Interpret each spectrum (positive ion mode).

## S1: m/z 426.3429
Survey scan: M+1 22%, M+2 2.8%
59.0490 (100, C3H7O+), 173.1535 (17, C10H21O2+), 159.1378 (17, C9H19O2+), 57.0697 (17, C4H9+), 103.0752 (12, C5H11O2+), 115.1116 (9, C7H15O+), 117.0908 (5, C6H13O2+), 101.0959 (5, C6H13O+), 217.1798 (4, C12H25O3+), 87.0803 (3), 55.0541 (3), 161.1171 (3), 409.3162 (3), 219.1592 (2)
Call: C21H48NO7+; most likely C21H44O7 as [M+NH4]+. No structure assigned. Likely class: Organooxygen compounds. RT 1.0 min. Collision energy 35.

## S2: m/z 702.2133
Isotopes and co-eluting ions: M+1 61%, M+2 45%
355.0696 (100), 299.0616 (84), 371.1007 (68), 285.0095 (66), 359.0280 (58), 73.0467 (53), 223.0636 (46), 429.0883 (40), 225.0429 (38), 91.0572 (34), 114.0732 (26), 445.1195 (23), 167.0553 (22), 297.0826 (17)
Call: Likely siloxane background ion. RT 0.9 min. Collision energy 35.

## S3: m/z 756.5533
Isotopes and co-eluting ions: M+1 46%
184.0732 (100, C5H15NO4P+), 86.0962 (12, C5H12N+), 124.9995 (8, C2H6O4P+), 756.5554 (3, C42H79NO8P+ (precursor)), 98.9839 (1)
Call: C42H79NO8P+; most likely C42H78NO8P as [M+H]+. No structure assigned. Likely class: Glycerophospholipids. RT 1.2 min. Collision energy 35.

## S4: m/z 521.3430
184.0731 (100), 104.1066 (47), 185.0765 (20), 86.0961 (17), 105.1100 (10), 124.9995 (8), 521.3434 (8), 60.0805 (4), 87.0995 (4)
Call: Probably LPC 18:2, C26H50NO7P, as [M+H]+. The selected precursor is its M+1 isotope peak. RT 1.2 min. Collision energy 35.

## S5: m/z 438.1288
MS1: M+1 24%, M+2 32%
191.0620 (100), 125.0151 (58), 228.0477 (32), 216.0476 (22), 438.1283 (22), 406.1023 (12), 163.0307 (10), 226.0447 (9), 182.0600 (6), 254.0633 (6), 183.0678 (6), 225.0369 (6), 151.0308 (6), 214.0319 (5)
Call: Ranked ion formulas (unconfirmed): C19H26ClNNaO7+ (score 0.23, explains 93%). Losses from the precursor: CH4O to 406.1023. RT 0.9 min. Collision energy 35.

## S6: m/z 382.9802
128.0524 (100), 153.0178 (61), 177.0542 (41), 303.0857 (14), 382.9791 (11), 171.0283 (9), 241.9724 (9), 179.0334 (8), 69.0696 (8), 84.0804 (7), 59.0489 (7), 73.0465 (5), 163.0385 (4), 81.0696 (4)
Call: Small ions: 171.0283 C7H7O5+, 84.0804 C5H10N+, 69.0696 C5H9+, 59.0489 C3H7O+. The spectrum may be mixed. RT 0.9 min. Collision energy 35.

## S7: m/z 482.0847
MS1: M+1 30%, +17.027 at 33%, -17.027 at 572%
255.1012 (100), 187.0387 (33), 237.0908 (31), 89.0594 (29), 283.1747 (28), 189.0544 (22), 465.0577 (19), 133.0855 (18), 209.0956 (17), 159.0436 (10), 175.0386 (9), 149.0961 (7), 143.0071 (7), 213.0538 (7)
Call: Losses from the precursor: NH3 to 465.0577. Small ions: 133.0855 C6H13O3+, 89.0594 C4H9O2+. RT 0.8 min. Collision energy 35.

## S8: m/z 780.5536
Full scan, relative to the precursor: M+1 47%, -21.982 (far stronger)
184.0732 (100), 86.0962 (12, C5H12N+), 124.9995 (7), 780.5551 (4, C42H80NNaO8P+ (precursor)), 146.9816 (3), 71.0727 (1)
Call: Tentative composition C42H80NNaO8P+. Likely class: Glycerophospholipids. Another ion of the same compound would help confirm this. RT 1.2 min. Collision energy 35.

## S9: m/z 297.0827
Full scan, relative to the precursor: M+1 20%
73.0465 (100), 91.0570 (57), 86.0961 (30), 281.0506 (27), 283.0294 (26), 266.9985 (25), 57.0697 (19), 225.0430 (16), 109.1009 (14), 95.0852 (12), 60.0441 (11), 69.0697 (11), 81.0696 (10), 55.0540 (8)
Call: Likely siloxane background ion. RT 0.9 min. Collision energy 35.

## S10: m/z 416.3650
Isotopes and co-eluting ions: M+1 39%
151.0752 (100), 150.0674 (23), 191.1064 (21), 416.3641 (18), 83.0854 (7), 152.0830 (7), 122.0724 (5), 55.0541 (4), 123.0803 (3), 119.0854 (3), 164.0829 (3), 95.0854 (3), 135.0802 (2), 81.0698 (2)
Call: Ranked ion formulas (unconfirmed): C24H51NO2P+ (score 0.11, explains 100%). Small ions: 151.0752 C9H11O2+, 83.0854 C6H11+. RT 0.9 min. Collision energy 35.

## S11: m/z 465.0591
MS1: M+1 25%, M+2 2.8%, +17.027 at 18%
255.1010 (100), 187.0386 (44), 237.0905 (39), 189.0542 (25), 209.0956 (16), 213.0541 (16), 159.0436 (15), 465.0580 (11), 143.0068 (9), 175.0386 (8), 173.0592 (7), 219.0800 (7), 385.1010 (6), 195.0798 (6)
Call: No annotation. RT 0.8 min. Collision energy 35.

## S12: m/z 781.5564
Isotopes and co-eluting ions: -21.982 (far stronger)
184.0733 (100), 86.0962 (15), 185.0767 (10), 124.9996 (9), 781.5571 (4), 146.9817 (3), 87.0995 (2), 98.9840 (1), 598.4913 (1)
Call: [M+H]+ of PC 36:5, C44H78NO8P. The selected precursor is its M+1 isotope peak. RT 1.1 min. Collision energy 35.

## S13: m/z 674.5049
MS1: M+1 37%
159.1376 (100, C9H19O2+), 89.0594 (82, C4H9O2+), 103.0750 (54, C5H11O2+), 173.1532 (51, C10H21O2+), 115.1114 (38, C7H15O+), 145.1221 (38, C8H17O2+), 101.0957 (31, C6H13O+), 217.1793 (22, C12H25O3+), 203.1636 (22, C11H23O3+), 147.1012 (21, C7H15O3+), 87.0802 (20, C5H11O+), 101.0594 (17, C5H9O2+), 674.5032 (16, C33H72NO12+ (precursor)), 131.1064 (16, C7H15O2+)
Call: [M+NH4]+ of C33H68O12; a weak lead is CCCCCCCCCCCOCCOCCOCCOCCOCCOCCOCCOCCOCCOCCOCCO or something close to it. Likely class: Organooxygen compounds. RT 1.0 min. Collision energy 35.

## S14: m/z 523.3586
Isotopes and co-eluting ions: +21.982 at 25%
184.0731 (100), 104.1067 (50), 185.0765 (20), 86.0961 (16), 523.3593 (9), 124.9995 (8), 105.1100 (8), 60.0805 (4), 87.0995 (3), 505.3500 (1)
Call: Composition C26H53NO7P+; not identified further. Likely class: Glycerophospholipids. The selected precursor is its M+1 isotope peak. RT 1.2 min. Collision energy 35.

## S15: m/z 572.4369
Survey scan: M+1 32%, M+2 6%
159.1378 (100, C9H19O2+), 103.0751 (60, C5H11O2+), 89.0595 (56, C4H9O2+), 173.1536 (39, C10H21O2+), 115.1115 (34, C7H15O+), 101.0959 (27, C6H13O+), 217.1800 (23, C12H25O3+), 145.1223 (22, C8H17O2+), 203.1642 (19, C11H23O3+), 87.0802 (17, C5H11O+), 147.1015 (17, C7H15O3+), 131.1065 (15, C7H15O2+), 572.4387 (13, C28H62NO10+ (precursor)), 101.0595 (13, C5H9O2+)
Call: C28H62NO10+; most likely C28H58O10 as [M+NH4]+. No structure assigned. Likely class: Organooxygen compounds. RT 1.0 min. Collision energy 35.

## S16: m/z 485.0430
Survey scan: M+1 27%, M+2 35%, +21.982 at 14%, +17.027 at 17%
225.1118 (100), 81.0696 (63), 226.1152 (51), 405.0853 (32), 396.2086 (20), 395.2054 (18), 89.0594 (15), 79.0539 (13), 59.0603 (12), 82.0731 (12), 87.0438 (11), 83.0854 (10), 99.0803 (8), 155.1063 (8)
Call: Losses from the precursor: SO3 to 405.0853. Small ions: 155.1063 C9H15O2+, 99.0803 C6H11O+, 89.0594 C4H9O2+, 87.0438 C4H7O2+, 83.0854 C6H11+, 81.0696 C6H9+, 79.0539 C6H7+, 59.0603 C2H7N2+. RT 0.8 min. Collision energy 35.

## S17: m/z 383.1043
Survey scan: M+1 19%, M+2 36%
255.1011 (100, C16H15O3+ (C6H5ClO lost)), 187.0386 (79, C11H7O3+ (C11H13ClO lost)), 237.0908 (49, C16H13O2+ (C6H7ClO2 lost)), 159.0437 (44, C10H7O2+), 189.0543 (36, C11H9O3+ (C11H11ClO lost)), 213.0542 (28, C13H9O3+ (C9H11ClO lost)), 209.0956 (24, C15H13O+ (C7H7ClO3 lost)), 141.0097 (21, C7H6ClO+), 67.0540 (17, C5H7+), 175.0385 (16, C10H7O3+), 219.0802 (13, C16H11O+ (C6H9ClO3 lost)), 173.0594 (10, C11H9O2+), 171.0438 (9, C11H7O2+), 69.0696 (9, C5H9+)
Call: C22H20ClO4+; most likely C22H19ClO4 as [M+H]+. No structure assigned. RT 0.8 min. Collision energy 35.
Possible structures for C22H19ClO4 [M+H]+ (probability): O=C1C(=O)c2ccccc2C(O)=C1C1CCC(Oc2ccc(Cl)cc2)CC1 (in silico): 0.13; not listed: 0.87

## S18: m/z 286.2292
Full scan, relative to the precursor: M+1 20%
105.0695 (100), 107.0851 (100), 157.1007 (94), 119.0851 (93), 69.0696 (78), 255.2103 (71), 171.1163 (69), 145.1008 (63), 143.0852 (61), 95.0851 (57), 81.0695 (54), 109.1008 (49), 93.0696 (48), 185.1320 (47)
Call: Small ions: 171.1163 C13H15+, 157.1007 C12H13+, 145.1008 C11H13+, 143.0852 C11H11+, 119.0851 C9H11+, 109.1008 C8H13+, 107.0851 C8H11+, 105.0695 C8H9+, 95.0851 C7H11+, 93.0696 C7H9+, 81.0695 C6H9+, 69.0696 C5H9+. RT 0.9 min. Collision energy 35.

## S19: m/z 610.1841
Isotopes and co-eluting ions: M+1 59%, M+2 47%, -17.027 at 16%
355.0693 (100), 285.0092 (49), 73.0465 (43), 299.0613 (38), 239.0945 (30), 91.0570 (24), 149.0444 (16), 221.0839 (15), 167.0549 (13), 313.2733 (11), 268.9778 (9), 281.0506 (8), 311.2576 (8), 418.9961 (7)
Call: Likely siloxane background ion. RT 0.9 min. Collision energy 35.

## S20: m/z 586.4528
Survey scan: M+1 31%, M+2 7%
159.1378 (100, C9H19O2+), 173.1535 (95, C10H21O2+), 103.0751 (72, C5H11O2+), 115.1116 (57, C7H15O+), 89.0595 (42, C4H9O2+), 101.0959 (31, C6H13O+), 217.1798 (31, C12H25O3+), 145.1222 (25, C8H17O2+), 117.0908 (23, C6H13O2+), 87.0802 (23, C5H11O+), 101.0595 (18, C5H9O2+), 203.1641 (15, C11H23O3+), 161.1172 (15, C8H17O3+), 586.4538 (14, C29H64NO10+ (precursor))
Call: C29H64NO10+; most likely C29H60O10 as [M+NH4]+. No structure assigned. Likely class: Organooxygen compounds. RT 1.0 min. Collision energy 35.
Possible structures for C29H60O10 [M+NH4]+ (probability): CCCCOCC(C)OCC(C)OCC(C)OCC(C)OCC(C)OCC(C)OCC(C)OCCOCCO (in silico): 0.07; CCCCCCOCCOCCOCCOCCOCCOCCOCCOCCOCCOCC(C)CC: 0.03; not listed: 0.90

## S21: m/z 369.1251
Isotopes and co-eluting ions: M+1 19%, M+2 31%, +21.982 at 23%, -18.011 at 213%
173.0593 (100, C11H9O2+ (C11H13ClO lost)), 125.0149 (90, C7H6Cl+), 191.0617 (43, C12H12Cl+ (C10H10O3 lost)), 127.0120 (40), 165.0462 (26, C10H10Cl+), 145.0644 (26, C10H9O+), 255.1008 (23, C16H15O3+ (C6H7Cl lost)), 187.0388 (21, C11H7O3+ (C11H15Cl lost)), 151.0305 (20, C9H8Cl+), 189.0544 (19, C11H9O3+ (C11H13Cl lost)), 195.0802 (16, C14H11O+ (C8H11ClO2 lost)), 159.0436 (16, C10H7O2+), 198.1482 (15), 157.0643 (13, C11H9O+)
Call: Tentative composition C22H22ClO3+. RT 0.7 min. Collision energy 35.

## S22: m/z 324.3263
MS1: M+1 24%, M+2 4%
324.3256 (100, C21H42NO+ (precursor)), 86.0961 (82, C5H12N+), 57.0696 (9, C4H9+), 69.0695 (5, C5H9+), 301.0590 (5), 71.0852 (4, C5H11+), 164.1147 (4), 112.0753 (4, C6H10NO+), 156.1376 (3, C9H18NO+ (C12H24 lost)), 84.0805 (3), 87.0437 (2), 73.0464 (2), 163.1115 (2), 142.1222 (2)
Call: Tentative composition C21H42NO+. RT 0.9 min. Collision energy 35.
Possible structures for C21H41NO [M+H]+ (probability): 1-piperidin-1-ylhexadecan-1-one, CCCCCCCCCCCCCCCC(=O)N1CCCCC1: 0.30; not listed: 0.70

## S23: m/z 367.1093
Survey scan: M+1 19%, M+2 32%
125.0148 (100, C7H6Cl+), 176.1429 (72), 190.0859 (53), 187.0385 (52, C11H7O3+ (C11H13Cl lost)), 173.0592 (50, C11H9O2+ (C11H11ClO lost)), 189.0543 (49, C11H9O3+ (C11H11Cl lost)), 255.1011 (49, C16H15O3+ (C6H5Cl lost)), 159.0435 (42, C10H7O2+), 237.0906 (25, C16H13O2+ (C6H7ClO lost)), 191.0616 (23, C12H12Cl+ (C10H8O3 lost)), 141.0099 (20, C7H6ClO+), 171.0435 (18, C11H7O2+ (C11H13ClO lost)), 213.0536 (17, C13H9O3+ (C9H11Cl lost)), 81.0696 (16, C6H9+)
Call: [M+H]+ of C22H19ClO3; best candidate, uncertain: Atovaquone, O=C1C(=O)c2ccccc2C(O)=C1C1CCC(c2ccc(Cl)cc2)CC1. Likely class: Naphthalenes. RT 0.8 min. Collision energy 35.
Possible structures for C22H19ClO3 [M+H]+ (probability): Atovaquone, O=C1C(=O)c2ccccc2C(O)=C1C1CCC(c2ccc(Cl)cc2)CC1: 0.64; O=C1OC(=CC2CCC(c3ccc(Cl)cc3)CC2)C(=O)c2ccccc21: 0.05; not listed: 0.31

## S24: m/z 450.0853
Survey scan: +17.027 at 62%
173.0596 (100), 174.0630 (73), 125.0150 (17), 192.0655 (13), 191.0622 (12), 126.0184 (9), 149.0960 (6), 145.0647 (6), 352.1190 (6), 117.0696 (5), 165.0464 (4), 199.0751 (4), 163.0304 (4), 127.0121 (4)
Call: [M+H]+ of C22H21ClO6S; a weak lead is Cc1cc2oc(=O)cc(COC(=O)c3cc(S(C)(=O)=O)ccc3Cl)c2cc1C(C)C or something close to it. The selected precursor is its M+1 isotope peak. RT 0.8 min. Collision energy 35.

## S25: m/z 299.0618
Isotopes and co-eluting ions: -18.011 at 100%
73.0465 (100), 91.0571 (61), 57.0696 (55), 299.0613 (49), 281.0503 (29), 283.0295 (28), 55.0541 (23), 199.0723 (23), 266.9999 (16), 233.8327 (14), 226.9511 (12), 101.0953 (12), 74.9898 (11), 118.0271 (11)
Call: Losses from the precursor: H2O to 281.0503. Small ions: 57.0696 C4H9+, 55.0541 C4H7+. RT 0.9 min. Collision energy 35.

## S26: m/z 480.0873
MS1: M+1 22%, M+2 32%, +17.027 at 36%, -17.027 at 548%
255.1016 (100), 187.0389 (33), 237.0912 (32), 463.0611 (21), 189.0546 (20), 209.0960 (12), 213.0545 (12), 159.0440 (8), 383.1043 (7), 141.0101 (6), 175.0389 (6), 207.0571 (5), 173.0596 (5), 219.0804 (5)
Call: Ranked ion formulas (unconfirmed): C22H23ClNO7S+ (score 0.20, explains 94%). RT 0.8 min. Collision energy 35.

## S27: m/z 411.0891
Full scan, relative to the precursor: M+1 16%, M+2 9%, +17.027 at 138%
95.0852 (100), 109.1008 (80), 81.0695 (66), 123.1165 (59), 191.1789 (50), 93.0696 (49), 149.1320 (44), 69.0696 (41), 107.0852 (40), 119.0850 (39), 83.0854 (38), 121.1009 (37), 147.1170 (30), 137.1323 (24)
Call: Small ions: 149.1320 C11H17+, 137.1323 C10H17+, 123.1165 C9H15+, 121.1009 C9H13+, 119.0850 C9H11+, 109.1008 C8H13+, 107.0852 C8H11+, 95.0852 C7H11+, 93.0696 C7H9+, 83.0854 C6H11+, 81.0695 C6H9+, 69.0696 C5H9+. RT 0.9 min. Collision energy 35.

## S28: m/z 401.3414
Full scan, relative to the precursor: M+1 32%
97.0644 (100, C6H9O+), 401.3405 (77, C27H45O2+ (precursor)), 95.0852 (73, C7H11+), 177.1270 (65, C12H17O+), 81.0696 (51, C6H9+), 383.3300 (30, C27H43O+ (H2O lost)), 149.0957 (30, C10H13O+), 109.1008 (29, C8H13+), 107.0851 (25, C8H11+), 69.0695 (24, C5H9+), 159.1163 (23, C12H15+), 133.1008 (23, C10H13+), 175.1113 (22, C12H15O+), 83.0852 (21, C6H11+)
Call: [M+H]+ of C27H44O2; best candidate, uncertain: 7-alpha-hydroxy-4-cholesten-3-one, CC(C)CCCC(C)C1CCC2C3C(O)CC4=CC(=O)CCC4(C)C3CCC12C. Likely class: Steroids and steroid derivatives. RT 1.0 min. Collision energy 35.
Possible structures for C27H44O2 [M+H]+ (probability): 7-alpha-hydroxy-4-cholesten-3-one, CC(C)CCCC(C)C1CCC2C3C(O)CC4=CC(=O)CCC4(C)C3CCC12C: 0.51; CC(C)CCCC(C)C1CC(O)C2C3CC=C4CC(=O)CCC4(C)C3CCC12C: 0.08; CC(C)CCCC(C)C1CCC2C3CC(O)C4=CC(=O)CCC4(C)C3CCC12C: 0.06; CC(C)CCCC(C)C1CCC2C3CCC4=CC(=O)CCC4(C)C3C(O)CC12C: 0.05; CC(C)CCCC(C)C1CCC2C3CCC4=CC(=O)CC(O)C4(C)C3CCC12C: 0.04; not listed: 0.26

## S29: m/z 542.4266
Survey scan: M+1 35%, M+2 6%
173.1535 (100, C10H21O2+), 89.0594 (95, C4H9O2+), 159.1377 (69, C9H19O2+), 115.1115 (58, C7H15O+), 145.1221 (53, C8H17O2+), 103.0751 (49, C5H11O2+), 101.0595 (49, C5H9O2+), 101.0958 (34, C6H13O+), 117.0907 (30, C6H13O2+), 115.0751 (23, C6H11O2+), 87.0802 (20, C5H11O+), 217.1797 (18, C12H25O3+), 83.0852 (16, C6H11+), 203.1640 (15, C11H23O3+)
Call: Tentative composition C27H60NO9+. This spectrum alone may not be enough to confirm it. RT 1.0 min. Collision energy 35.
Possible structures for C27H56O9 [M+NH4]+ (probability): CCCOC(C)COC(C)COC(C)COC(C)COC(C)COC(C)COC(C)COC(C)CO: 0.15; CC(O)COC(C)COC(C)COC(C)COC(C)COC(C)COC(C)COC(C)COC(C)C (in silico): 0.11; not listed: 0.74

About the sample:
Organism: Homo sapiens
Mass spectrometer: Thermo Orbitrap Fusion Lumos Tribrid
Method: HILIC positive
Material: bone marrow serum
Clinical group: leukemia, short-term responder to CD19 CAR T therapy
Treatment: CD19 CAR T cell therapy
Time: day 28 after CAR T infusion
Sample: sample source: Bone marrow serum
Project: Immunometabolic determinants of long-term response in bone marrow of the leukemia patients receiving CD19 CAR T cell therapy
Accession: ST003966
